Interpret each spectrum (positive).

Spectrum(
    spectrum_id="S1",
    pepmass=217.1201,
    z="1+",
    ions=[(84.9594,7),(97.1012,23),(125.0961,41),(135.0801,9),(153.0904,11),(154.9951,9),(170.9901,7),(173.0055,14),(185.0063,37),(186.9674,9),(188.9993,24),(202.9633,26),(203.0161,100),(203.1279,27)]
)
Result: No confident match or formula. It comes off at 561 s.

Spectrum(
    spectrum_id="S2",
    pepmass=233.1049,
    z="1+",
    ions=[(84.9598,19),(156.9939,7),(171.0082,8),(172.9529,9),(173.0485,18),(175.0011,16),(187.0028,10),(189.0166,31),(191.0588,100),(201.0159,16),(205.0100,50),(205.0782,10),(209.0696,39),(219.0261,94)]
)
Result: Precursor loses C3H6 to 191.0588. It comes off at 579 s.

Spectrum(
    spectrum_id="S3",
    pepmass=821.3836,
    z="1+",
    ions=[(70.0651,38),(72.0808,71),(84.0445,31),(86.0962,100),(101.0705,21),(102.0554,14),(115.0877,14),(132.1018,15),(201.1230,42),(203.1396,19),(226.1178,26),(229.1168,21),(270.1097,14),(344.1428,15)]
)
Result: Tentative composition C43H54N6NaO9+. Confidence 0.52. It comes off at 657 s.
Fragment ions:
  270.1097 C14H17NNaO3+
  229.1168 C9H14N6Na+
  226.1178 C10H16N3O3+
  201.1230 C9H17N2O3+
  132.1018 C6H14NO2+
  102.0554 C4H8NO2+
  101.0705 C4H9N2O+
  86.0962 C5H12N+
  84.0445 C4H6NO+
  72.0808 C4H10N+
  70.0651 C4H8N+

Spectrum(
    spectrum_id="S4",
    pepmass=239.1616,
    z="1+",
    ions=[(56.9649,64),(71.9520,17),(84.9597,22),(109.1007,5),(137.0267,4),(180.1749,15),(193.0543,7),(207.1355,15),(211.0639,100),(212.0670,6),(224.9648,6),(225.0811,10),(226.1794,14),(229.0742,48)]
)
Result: Precursor loses CH4O to 207.1355. It comes off at 698 s.

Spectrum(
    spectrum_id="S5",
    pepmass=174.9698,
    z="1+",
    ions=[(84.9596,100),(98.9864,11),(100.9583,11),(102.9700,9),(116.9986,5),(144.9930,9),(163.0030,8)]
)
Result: Reads as inorganic or metal-containing ion. Confidence 0.80. It comes off at 703 s.

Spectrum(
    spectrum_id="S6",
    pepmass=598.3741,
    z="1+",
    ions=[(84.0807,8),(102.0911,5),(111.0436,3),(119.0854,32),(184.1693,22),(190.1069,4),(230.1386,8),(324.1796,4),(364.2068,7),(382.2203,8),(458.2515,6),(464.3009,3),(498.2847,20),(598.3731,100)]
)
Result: Not annotated. It comes off at 709 s.

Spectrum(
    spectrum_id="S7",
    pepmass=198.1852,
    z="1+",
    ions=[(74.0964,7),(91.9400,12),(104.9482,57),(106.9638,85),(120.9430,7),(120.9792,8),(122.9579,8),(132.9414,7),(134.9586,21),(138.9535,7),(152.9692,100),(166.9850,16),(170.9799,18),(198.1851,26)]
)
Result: Reads as inorganic or metal-containing ion. Confidence 0.80. It comes off at 720 s.

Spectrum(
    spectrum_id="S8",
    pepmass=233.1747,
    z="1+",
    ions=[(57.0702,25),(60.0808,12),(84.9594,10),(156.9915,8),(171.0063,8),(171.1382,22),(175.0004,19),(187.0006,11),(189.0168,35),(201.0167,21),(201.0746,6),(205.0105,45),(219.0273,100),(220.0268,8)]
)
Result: Tentative composition C12H25O4+. Much of the strong signal is not assigned to this ion. It comes off at 735 s.

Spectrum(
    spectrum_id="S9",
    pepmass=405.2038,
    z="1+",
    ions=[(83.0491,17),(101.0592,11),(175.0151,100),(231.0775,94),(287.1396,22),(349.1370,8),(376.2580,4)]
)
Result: Candidate ion formulas, none certain: C19H34O7P+ 0.62; C24H30NaO4+ 0.23. Top candidate: [M+H]+ of C19H33O7P. Assuming C19H34O7P+: fragment formulas: 287.1396 C14H24O4P+, 231.0775 C10H16O4P+, 175.0151 C6H8O4P+, 101.0592 C5H9O2+, 83.0491 C5H7O+. It comes off at 744 s.

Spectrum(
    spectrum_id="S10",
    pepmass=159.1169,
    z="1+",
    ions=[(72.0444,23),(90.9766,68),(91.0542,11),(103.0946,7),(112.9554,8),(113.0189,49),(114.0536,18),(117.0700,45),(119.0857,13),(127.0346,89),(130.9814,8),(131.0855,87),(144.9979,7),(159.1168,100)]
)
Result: Tentative composition C12H15+. The call may need more than this one scan. It comes off at 749 s.

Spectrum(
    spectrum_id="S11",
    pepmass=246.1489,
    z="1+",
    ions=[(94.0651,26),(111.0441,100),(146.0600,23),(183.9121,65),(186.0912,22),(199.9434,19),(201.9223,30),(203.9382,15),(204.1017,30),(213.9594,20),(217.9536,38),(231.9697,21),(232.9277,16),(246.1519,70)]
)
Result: Precursor loses C3H6 to 204.1017. It comes off at 760 s.

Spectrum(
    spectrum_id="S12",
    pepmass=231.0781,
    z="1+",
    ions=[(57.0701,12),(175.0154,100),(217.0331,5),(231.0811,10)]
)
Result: Tentative composition C10H16O4P+. The call may need more than this one scan. Confidence 0.76. It comes off at 772 s.
Fragment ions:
  175.0154 C6H8O4P+ (loss of C4H8)
  57.0701 C4H9+

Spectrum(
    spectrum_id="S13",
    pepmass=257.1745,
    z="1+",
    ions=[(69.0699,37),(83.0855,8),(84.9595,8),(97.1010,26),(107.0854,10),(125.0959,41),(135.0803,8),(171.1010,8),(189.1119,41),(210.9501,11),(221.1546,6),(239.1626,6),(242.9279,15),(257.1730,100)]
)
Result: Candidate ion formulas, none certain: C14H25O4+ 0.86. Top candidate: [M+H]+ of C14H24O4. Assuming C14H25O4+: fragments: 189.1119 C9H17O4+, 171.1010 C9H15O3+, 135.0803 C9H11O+, 125.0959 C8H13O+, 107.0854 C8H11+, 97.1010 C7H13+, 83.0855 C6H11+, 69.0699 C5H9+. Precursor loses C5H8 to 189.1119. It comes off at 781 s.

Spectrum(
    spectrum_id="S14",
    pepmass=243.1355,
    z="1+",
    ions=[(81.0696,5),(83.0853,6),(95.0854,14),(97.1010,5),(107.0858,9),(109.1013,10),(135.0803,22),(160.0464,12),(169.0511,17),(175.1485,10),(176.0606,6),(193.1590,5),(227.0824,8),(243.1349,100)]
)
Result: Tentative composition C14H20NaO2+. Confidence 0.68. It comes off at 782 s.
Candidates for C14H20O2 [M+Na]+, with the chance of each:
  2-Phenylethyl hexanoate, CCCCCC(=O)OCCc1ccccc1 0.10
  other 0.90
Fragment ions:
  243.1349 C14H20NaO2+ (precursor)
  175.1485 C13H19+ (loss of CHNaO2)
  135.0803 C9H11O+
  109.1013 C8H13+
  107.0858 C8H11+
  97.1010 C7H13+
  95.0854 C7H11+
  83.0853 C6H11+
  81.0696 C6H9+

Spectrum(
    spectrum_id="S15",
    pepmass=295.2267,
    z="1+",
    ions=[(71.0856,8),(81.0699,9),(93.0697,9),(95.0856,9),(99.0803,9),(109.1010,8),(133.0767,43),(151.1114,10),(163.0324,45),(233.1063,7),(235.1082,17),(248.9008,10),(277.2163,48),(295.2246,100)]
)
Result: Likely formula C18H30O3 ([M+H]+, ion C18H31O3+). Confidence 0.85. It comes off at 793 s.
Fragment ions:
  295.2246 C18H31O3+ (precursor)
  277.2163 C18H29O2+ (loss of H2O)
  151.1114 C10H15O+
  109.1010 C8H13+
  99.0803 C6H11O+
  95.0856 C7H11+
  93.0697 C7H9+
  81.0699 C6H9+
  71.0856 C5H11+

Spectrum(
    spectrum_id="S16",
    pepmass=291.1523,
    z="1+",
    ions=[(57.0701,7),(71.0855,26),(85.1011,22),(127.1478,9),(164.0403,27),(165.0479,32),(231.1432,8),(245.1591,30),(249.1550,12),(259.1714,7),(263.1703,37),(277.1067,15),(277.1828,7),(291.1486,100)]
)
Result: No annotation. It comes off at 807 s.

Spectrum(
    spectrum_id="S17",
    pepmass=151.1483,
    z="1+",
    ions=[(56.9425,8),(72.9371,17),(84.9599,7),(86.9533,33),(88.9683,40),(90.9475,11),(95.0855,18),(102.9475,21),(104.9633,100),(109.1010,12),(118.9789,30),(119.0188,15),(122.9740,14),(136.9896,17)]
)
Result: Tentative composition C11H19+. The call may need more than this one scan. Much of the strong signal is not assigned to this ion. It comes off at 809 s.

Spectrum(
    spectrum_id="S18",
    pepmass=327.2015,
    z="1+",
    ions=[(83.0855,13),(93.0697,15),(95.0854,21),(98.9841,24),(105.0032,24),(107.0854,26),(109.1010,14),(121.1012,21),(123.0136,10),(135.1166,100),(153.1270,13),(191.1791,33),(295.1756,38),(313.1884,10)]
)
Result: Candidate ion formulas, none certain: C14H31O8+ 0.82. Top candidate: [M+H]+ of C14H30O8. Assuming C14H31O8+: fragments: 295.1756 C13H27O7+, 153.1270 C10H17O+, 135.1166 C10H15+, 121.1012 C9H13+, 109.1010 C8H13+, 107.0854 C8H11+, 95.0854 C7H11+, 93.0697 C7H9+, 83.0855 C6H11+. Precursor loses CH4O to 295.1756. It comes off at 810 s.

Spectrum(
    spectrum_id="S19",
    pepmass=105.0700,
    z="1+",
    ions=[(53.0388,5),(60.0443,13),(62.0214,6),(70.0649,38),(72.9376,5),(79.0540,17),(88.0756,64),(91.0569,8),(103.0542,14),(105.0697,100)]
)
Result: No confident match or formula. It comes off at 811 s.

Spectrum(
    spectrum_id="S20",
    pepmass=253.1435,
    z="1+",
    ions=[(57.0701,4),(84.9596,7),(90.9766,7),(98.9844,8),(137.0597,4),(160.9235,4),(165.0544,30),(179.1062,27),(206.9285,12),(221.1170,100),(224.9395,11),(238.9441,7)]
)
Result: Likely formula C14H20O4 ([M+H]+, ion C14H21O4+). Confidence 0.82. It comes off at 812 s.
Fragment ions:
  221.1170 C13H17O3+ (loss of CH4O)
  179.1062 C11H15O2+ (loss of C3H6O2)
  165.0544 C9H9O3+ (loss of C5H12O)
  137.0597 C8H9O2+
  57.0701 C4H9+

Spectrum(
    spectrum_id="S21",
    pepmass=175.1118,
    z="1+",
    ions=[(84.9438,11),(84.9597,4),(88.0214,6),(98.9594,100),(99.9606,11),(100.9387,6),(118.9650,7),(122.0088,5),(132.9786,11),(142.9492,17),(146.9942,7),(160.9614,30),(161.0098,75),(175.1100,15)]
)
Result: Tentative composition C12H15O+. The call may need more than this one scan. Much of the strong signal is not assigned to this ion. It comes off at 817 s.

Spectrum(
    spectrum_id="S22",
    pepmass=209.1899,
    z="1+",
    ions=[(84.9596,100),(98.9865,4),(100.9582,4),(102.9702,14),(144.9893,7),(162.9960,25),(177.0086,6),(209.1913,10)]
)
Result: The ion is C14H25O+. Another ion of the same compound would help confirm this. Much of the strong signal is not assigned to this ion. It comes off at 823 s.

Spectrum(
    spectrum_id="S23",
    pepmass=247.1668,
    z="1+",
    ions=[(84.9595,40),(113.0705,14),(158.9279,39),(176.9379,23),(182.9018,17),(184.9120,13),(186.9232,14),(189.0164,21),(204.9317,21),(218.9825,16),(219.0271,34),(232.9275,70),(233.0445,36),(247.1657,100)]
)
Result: Not annotated. It comes off at 826 s.

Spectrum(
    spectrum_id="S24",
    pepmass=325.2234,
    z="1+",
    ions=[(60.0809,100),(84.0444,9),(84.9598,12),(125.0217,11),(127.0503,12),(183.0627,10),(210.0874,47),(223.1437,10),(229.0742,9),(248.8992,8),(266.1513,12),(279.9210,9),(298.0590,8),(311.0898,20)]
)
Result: Candidate ion formulas, none certain: C16H29N4O3+ 0.17. It comes off at 829 s.

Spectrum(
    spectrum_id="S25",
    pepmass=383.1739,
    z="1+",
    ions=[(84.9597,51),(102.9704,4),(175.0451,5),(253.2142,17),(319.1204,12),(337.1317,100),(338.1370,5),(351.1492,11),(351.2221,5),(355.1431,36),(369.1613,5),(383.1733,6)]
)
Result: Precursor loses C2H4 to 355.1431, C2H6O to 337.1317. It comes off at 830 s.

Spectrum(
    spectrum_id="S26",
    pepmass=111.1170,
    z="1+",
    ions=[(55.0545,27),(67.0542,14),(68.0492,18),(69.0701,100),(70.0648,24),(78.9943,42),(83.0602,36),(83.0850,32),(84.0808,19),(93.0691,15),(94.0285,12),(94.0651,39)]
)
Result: Precursor loses C2H4 to 83.0850, C3H6 to 69.0701, C4H8 to 55.0545. It comes off at 830 s.

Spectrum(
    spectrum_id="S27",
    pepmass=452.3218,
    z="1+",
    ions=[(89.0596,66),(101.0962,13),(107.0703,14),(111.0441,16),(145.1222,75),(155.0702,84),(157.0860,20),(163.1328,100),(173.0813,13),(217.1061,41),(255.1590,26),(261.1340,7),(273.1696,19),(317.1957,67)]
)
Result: Likely Bis[2-(2-butoxyethoxy)ethyl] hexandioate, CCCCOCCOCCOC(=O)CCCCC(=O)OCCOCCOCCCC (C22H42O8, [M+NH4]+). Confidence 0.71. It comes off at 854 s.
Candidates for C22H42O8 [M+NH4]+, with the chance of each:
  Bis[2-(2-butoxyethoxy)ethyl] hexandioate, CCCCOCCOCCOC(=O)CCCCC(=O)OCCOCCOCCCC 0.71
  bis[2-[2-(2-methylpropoxy)ethoxy]ethyl] hexanedioate, CC(C)COCCOCCOC(=O)CCCCC(=O)OCCOCCOCC(C)C 0.07
  bis[2-(2-butoxyethoxy)ethyl] 3-methylpentanedioate, CCCCOCCOCCOC(=O)CC(C)CC(=O)OCCOCCOCCCC 0.03
  other 0.19
Fragment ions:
  217.1061 C10H17O5+
  173.0813 C8H13O4+
  163.1328 C8H19O3+
  157.0860 C8H13O3+
  155.0702 C8H11O3+
  145.1222 C8H17O2+
  111.0441 C6H7O2+
  107.0703 C4H11O3+
  101.0962 C6H13O+
  89.0596 C4H9O2+

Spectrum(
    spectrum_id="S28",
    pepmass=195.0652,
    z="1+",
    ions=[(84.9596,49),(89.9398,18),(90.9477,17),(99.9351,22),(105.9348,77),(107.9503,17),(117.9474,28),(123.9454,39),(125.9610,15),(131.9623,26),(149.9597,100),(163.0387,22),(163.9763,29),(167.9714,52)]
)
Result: Probably not a sample metabolite as such: calcium adduct ion, CaC5H14N3ONa+. Confidence 0.53. It comes off at 863 s.

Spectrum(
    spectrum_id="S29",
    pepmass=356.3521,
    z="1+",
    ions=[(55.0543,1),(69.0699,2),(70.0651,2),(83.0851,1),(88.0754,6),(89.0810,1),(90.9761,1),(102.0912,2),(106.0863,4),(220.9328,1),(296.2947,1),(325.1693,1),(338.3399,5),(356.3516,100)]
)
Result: [M+H]+ of C22H45NO2; a weak lead is n-oleyldiethanolamine, CCCCCCCCC=CCCCCCCCCN(CCO)CCO or something close to it. Confidence 0.70. It comes off at 864 s.
Candidates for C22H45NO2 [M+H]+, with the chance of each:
  n-oleyldiethanolamine, CCCCCCCCC=CCCCCCCCCN(CCO)CCO 0.70
  other 0.30
Fragment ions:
  356.3516 C22H46NO2+ (precursor)
  296.2947 C19H38NO+ (loss of C3H8O)
  106.0863 C4H12NO2+
  102.0912 C5H12NO+
  88.0754 C4H10NO+
  83.0851 C6H11+
  70.0651 C4H8N+
  69.0699 C5H9+
  55.0543 C4H7+

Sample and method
Source: Mus musculus
Mass spectrometer: Q Exactive HF
Sample metadata: material: pancreatic islets
Dataset: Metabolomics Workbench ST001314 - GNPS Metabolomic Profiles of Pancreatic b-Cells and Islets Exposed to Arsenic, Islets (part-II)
